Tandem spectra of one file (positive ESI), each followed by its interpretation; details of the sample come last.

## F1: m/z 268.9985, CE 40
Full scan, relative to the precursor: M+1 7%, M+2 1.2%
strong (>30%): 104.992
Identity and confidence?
Candidate ion formulas, none certain: C8H5N4O5S+ (77% of fragment height). Retention 9.9 min.

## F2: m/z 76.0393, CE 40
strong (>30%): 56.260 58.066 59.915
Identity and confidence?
Tentative composition C2H6NO2+. A better scan would help confirm this. Much of the strong signal is not assigned to this ion. Retention 10.5 min.

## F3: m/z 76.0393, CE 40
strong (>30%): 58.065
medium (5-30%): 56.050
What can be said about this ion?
The ion is C2H6NO2+. Much of the strong signal is not assigned to this ion. The spectrum may be mixed. Retention 7.9 min.

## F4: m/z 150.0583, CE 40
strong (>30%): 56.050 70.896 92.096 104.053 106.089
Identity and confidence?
Losses from the precursor: CH2O2 to 104.053. C5H12NO2S+; most likely C5H11NO2S as [M+H]+. No structure assigned. Retention 9.7 min.

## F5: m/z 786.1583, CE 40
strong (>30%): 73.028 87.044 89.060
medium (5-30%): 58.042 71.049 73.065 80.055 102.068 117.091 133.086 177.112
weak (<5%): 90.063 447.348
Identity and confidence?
Fragments with one fitting formula: 89.060 C4H9O2+, 87.044 C4H7O2+, 73.028 C3H5O2+. The spectrum may be mixed. Retention 7.4 min.

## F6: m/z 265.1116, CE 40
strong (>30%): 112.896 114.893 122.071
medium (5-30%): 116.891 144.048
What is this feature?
The ion is C12H17N4OS+. Much of the strong signal is not assigned to this ion. The spectrum may be mixed. Retention 8.2 min.

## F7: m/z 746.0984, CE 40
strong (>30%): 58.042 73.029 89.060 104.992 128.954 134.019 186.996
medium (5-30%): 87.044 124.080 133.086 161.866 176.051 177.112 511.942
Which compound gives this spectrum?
Fragments with one fitting formula: 89.060 C4H9O2+, 87.044 C4H7O2+, 73.029 C3H5O2+. Retention 10.3 min.

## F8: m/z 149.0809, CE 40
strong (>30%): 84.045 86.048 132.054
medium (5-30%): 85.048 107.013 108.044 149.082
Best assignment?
Losses from the precursor: NH3 to 132.054. Fragments with one fitting formula: 84.045 C4H6NO+. Retention 10.4 min.

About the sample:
Organism or sample type: Mus musculus
Mass spectrometer: Thermo Q Exactive Plus Orbitrap
Study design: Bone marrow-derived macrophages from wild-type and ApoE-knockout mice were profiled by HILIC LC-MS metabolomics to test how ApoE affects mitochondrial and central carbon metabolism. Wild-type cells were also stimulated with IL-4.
Dose: 20 ng/mL
Material: bone marrow-derived macrophages
Time: 16 hours
Genotype: wild type
Treatment: IL-4
Study: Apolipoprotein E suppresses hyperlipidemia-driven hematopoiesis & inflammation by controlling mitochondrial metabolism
